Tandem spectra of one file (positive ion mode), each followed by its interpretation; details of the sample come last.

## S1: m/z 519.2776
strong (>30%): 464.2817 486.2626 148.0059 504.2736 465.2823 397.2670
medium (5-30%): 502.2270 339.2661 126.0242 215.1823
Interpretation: Ion formula probably C27H44NaO6S+. Another ion of the same compound would help confirm this. Much of the strong signal is not assigned to this ion. It comes off at 4.7 min.

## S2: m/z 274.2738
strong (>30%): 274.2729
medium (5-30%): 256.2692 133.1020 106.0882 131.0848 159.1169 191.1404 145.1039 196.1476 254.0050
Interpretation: Ion formula probably C16H36NO2+. It comes off at 4.8 min.

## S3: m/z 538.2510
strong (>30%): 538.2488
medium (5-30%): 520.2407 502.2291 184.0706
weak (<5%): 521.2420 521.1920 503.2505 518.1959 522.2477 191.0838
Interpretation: Neutral losses: H2O to 520.2407, 2 H2O to 502.2291. It comes off at 4.8 min.

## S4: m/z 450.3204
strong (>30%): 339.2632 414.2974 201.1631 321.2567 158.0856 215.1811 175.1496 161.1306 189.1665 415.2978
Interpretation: Composition C26H44NO5+; not identified further. Likely class: Steroids and steroid derivatives. Estimated probability 1.00. It comes off at 5.0 min.
Peak formulas, by exact mass: 414.2974: C26H40NO3+ (loss of 2 H2O) | 321.2567: C24H33+ | 215.1811: C16H23+ | 201.1631: C15H21+ | 175.1496: C13H19+ | 161.1306: C12H17+

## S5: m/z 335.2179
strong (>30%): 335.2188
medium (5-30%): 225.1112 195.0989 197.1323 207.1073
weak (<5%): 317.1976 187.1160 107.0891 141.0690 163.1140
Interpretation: Ion formula probably C20H31O4+. This scan alone may not settle the call. It comes off at 5.3 min.

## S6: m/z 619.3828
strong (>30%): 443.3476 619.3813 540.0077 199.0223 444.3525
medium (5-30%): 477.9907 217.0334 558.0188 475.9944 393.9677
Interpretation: Ion formula probably C33H56NaO9+. It comes off at 5.7 min.

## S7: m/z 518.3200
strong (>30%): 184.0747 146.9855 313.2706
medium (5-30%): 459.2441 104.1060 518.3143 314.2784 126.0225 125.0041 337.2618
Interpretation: Composition C24H50NNaO7P+; not identified further. Likely class: Glycerophospholipids. This scan alone may not settle the call. Estimated probability 0.98. It comes off at 5.8 min.
Peak formulas, by exact mass: 459.2441: C21H41NaO7P+ (loss of C3H9N) | 313.2706: C19H37O3+ | 146.9855: C4H4O4P+ | 104.1060: C5H14NO+

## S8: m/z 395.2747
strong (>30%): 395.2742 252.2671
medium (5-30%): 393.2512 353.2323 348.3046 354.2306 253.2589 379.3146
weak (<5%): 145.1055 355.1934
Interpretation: Neutral losses: C3H6 to 353.2323. It comes off at 5.9 min.

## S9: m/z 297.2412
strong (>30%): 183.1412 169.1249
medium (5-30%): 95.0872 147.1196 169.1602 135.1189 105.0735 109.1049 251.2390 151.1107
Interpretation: Ion formula probably C18H33O3+. Much of the strong signal is not assigned to this ion. It comes off at 6.5 min.

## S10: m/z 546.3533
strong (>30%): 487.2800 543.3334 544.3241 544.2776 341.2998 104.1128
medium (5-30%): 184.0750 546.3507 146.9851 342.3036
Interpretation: A weak lead: LPC 18:0, C26H54NO7P, [M+Na]+. Estimated probability 0.58. It comes off at 6.5 min.
Peak formulas, by exact mass: 546.3507: precursor | 487.2800: C23H45NaO7P+ (loss of C3H9N) | 146.9851: C4H4O4P+

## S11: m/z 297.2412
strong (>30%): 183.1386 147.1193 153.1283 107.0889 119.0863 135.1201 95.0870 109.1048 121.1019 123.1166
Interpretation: C18H33O3+; most likely C18H32O3 as [M+H]+. No structure assigned. It comes off at 6.5 min.

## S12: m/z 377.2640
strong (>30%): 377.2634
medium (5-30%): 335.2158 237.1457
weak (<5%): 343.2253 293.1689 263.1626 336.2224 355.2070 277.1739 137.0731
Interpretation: Formula candidates: C18H37N2O6+, score 0.16. Neutral losses: C3H6 to 335.2158. It comes off at 6.8 min.

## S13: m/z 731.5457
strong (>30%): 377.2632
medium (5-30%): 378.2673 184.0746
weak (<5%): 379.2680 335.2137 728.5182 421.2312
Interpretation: Composition C42H76NaO8+; not identified further. This scan alone may not settle the call. Estimated probability 0.91. It comes off at 6.8 min.
Peak formulas, by exact mass: 377.2632: C21H38NaO4+

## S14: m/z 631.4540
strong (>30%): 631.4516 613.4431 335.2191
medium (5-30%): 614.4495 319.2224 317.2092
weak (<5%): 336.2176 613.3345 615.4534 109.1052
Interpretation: C36H64NaO7+; most likely C36H64O7 as [M+Na]+. No structure assigned. Likely class: Fatty Acyls. Estimated probability 0.89. It comes off at 7.0 min.
Peak formulas, by exact mass: 613.4431: C36H62NaO6+ (loss of H2O) | 319.2224: C18H32NaO3+

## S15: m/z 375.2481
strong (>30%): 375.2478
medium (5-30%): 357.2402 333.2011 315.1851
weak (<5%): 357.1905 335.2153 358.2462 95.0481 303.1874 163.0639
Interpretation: Neutral losses: H2O to 357.2402, C3H6 to 333.2011. It comes off at 7.0 min.

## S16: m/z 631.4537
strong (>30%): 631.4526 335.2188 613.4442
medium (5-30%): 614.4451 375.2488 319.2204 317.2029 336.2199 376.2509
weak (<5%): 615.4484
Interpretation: C36H64NaO7+; most likely C36H64O7 as [M+Na]+. No structure assigned. Likely class: Fatty Acyls. Estimated probability 0.87. It comes off at 7.0 min.
Peak formulas, by exact mass: 631.4526: precursor | 613.4442: C36H62NaO6+ (loss of H2O)

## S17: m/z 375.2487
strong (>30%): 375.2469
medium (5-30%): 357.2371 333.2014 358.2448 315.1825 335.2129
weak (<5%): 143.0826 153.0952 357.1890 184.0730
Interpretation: Formula candidates: C18H35N2O6+, score 0.61. Top candidate: [M+H]+ of C18H34N2O6. If C18H35N2O6+: main product ions: 357.2371 C18H33N2O5+, 333.2014 C15H29N2O6+, 315.1825 C16H27O6+, 143.0826 C6H11N2O2+. Neutral losses: H2O to 357.2371, C3H6 to 333.2014. It comes off at 7.1 min.

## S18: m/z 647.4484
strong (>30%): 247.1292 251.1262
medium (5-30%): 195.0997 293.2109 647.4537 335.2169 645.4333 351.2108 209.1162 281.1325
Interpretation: Ion formula probably C36H64NaO8+. Another ion of the same compound would help confirm this. Estimated probability 0.79. It comes off at 7.1 min.
Peak formulas, by exact mass: 647.4537: precursor | 335.2169: C18H32NaO4+ | 247.1292: C13H20NaO3+

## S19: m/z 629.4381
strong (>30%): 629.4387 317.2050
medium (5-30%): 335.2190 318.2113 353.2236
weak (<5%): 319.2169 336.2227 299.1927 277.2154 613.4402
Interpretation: C36H62NaO7+; most likely C36H62O7 as [M+Na]+. No structure assigned. Likely class: Fatty Acyls. Estimated probability 0.84. It comes off at 7.2 min.
Peak formulas, by exact mass: 629.4387: precursor | 317.2050: C18H30NaO3+

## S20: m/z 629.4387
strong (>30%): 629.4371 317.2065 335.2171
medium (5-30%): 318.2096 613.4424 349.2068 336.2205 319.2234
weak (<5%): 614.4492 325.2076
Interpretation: C36H62NaO7+; most likely C36H62O7 as [M+Na]+. No structure assigned. Likely class: Fatty Acyls. Estimated probability 0.85. It comes off at 7.2 min.
Peak formulas, by exact mass: 629.4371: precursor | 335.2171: C18H32NaO4+ | 317.2065: C18H30NaO3+

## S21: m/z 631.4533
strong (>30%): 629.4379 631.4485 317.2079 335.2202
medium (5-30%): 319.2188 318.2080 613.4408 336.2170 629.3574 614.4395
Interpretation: C36H64NaO7+; most likely C36H64O7 as [M+Na]+. No structure assigned. Likely class: Fatty Acyls. This scan alone may not settle the call. Estimated probability 0.85. It comes off at 7.4 min.
Peak formulas, by exact mass: 631.4485: precursor | 613.4408: C36H62NaO6+ (loss of H2O)

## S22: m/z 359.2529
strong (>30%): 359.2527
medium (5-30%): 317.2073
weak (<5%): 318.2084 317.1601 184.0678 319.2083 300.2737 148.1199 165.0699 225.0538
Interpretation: C21H36NaO3+; most likely C21H36O3 as [M+Na]+. No structure assigned. This scan alone may not settle the call. Estimated probability 0.83. It comes off at 7.5 min.
Peak formulas, by exact mass: 359.2527: precursor | 317.2073: C18H30NaO3+ (loss of C3H6)

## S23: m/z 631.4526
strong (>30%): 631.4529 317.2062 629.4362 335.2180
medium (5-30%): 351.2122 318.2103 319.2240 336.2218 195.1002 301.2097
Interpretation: C36H64NaO7+; most likely C36H64O7 as [M+Na]+. No structure assigned. Likely class: Fatty Acyls. This scan alone may not settle the call. Estimated probability 0.86. It comes off at 7.5 min.
Peak formulas, by exact mass: 631.4529: precursor | 351.2122: C18H32NaO5+ | 317.2062: C18H30NaO3+

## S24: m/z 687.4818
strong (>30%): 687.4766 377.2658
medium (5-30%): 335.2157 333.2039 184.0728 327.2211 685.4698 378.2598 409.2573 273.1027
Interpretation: Formula candidates: C33H73N2O8P2+, score 0.12. It comes off at 7.8 min.

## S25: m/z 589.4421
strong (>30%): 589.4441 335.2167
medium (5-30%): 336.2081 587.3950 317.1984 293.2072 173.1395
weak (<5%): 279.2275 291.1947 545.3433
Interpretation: Ion formula probably C36H61O6+. Another ion of the same compound would help confirm this. It comes off at 7.9 min.

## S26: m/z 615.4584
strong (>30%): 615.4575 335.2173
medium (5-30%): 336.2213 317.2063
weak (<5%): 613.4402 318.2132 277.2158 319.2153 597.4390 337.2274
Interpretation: Ion formula probably C36H64NaO6+. Estimated probability 0.56. It comes off at 8.0 min.
Peak formulas, by exact mass: 615.4575: precursor | 335.2173: C18H32NaO4+ | 319.2153: C16H31O6+ | 317.2063: C18H30NaO3+

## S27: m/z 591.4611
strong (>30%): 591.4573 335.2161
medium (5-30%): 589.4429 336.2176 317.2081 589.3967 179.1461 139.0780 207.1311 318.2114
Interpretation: Ion formula probably C36H63O6+. This scan alone may not settle the call. It comes off at 8.2 min.

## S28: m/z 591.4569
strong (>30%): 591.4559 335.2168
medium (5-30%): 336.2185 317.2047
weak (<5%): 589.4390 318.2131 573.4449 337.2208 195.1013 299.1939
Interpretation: Ion formula probably C36H63O6+. This scan alone may not settle the call. It comes off at 8.2 min.

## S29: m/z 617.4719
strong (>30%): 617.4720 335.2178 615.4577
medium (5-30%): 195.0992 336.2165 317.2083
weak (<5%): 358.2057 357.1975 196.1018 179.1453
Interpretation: C36H66NaO6+; most likely C36H66O6 as [M+Na]+. No structure assigned. Estimated probability 0.81. It comes off at 8.2 min.
Peak formulas, by exact mass: 617.4720: precursor | 195.0992: C9H16NaO3+

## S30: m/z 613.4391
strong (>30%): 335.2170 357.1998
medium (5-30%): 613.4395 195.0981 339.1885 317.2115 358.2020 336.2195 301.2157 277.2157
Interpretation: Ion formula probably C36H62NaO6+. Another ion of the same compound would help confirm this. Estimated probability 0.69. It comes off at 8.3 min.
Peak formulas, by exact mass: 613.4395: precursor | 357.1998: C20H30NaO4+ | 335.2170: C18H32NaO4+ | 195.0981: C9H16NaO3+

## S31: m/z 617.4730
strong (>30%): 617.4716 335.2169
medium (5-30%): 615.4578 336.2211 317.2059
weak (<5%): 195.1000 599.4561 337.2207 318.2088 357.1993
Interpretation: C36H66NaO6+; most likely C36H66O6 as [M+Na]+. No structure assigned. Estimated probability 0.83. It comes off at 8.3 min.
Peak formulas, by exact mass: 617.4716: precursor | 335.2169: C18H32NaO4+ | 317.2059: C18H30NaO3+

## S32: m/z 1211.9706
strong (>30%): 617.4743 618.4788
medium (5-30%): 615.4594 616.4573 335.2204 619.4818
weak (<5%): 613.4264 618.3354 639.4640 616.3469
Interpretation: Ion formula probably C72H132NaO12+. Another ion of the same compound would help confirm this. Much of the strong signal is not assigned to this ion. It comes off at 8.4 min.

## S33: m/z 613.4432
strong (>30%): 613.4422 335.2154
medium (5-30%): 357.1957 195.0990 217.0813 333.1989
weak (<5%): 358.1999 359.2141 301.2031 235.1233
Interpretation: Ion formula probably C36H62NaO6+. Another ion of the same compound would help confirm this. Estimated probability 0.69. It comes off at 8.5 min.
Peak formulas, by exact mass: 613.4422: precursor | 335.2154: C18H32NaO4+ | 301.2031: C16H29O5+ | 217.0813: C11H14NaO3+ | 195.0990: C9H16NaO3+

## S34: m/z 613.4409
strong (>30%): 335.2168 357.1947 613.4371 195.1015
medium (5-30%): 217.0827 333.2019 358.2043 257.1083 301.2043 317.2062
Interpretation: Ion formula probably C36H62NaO6+. Another ion of the same compound would help confirm this. Estimated probability 0.67. It comes off at 8.5 min.
Peak formulas, by exact mass: 613.4371: precursor | 335.2168: C18H32NaO4+ | 333.2019: C18H30NaO4+ | 317.2062: C18H30NaO3+ | 301.2043: C16H29O5+ | 217.0827: C11H14NaO3+

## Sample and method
Source given for the study: animalia
Mass spectrometer: maXis
Preparation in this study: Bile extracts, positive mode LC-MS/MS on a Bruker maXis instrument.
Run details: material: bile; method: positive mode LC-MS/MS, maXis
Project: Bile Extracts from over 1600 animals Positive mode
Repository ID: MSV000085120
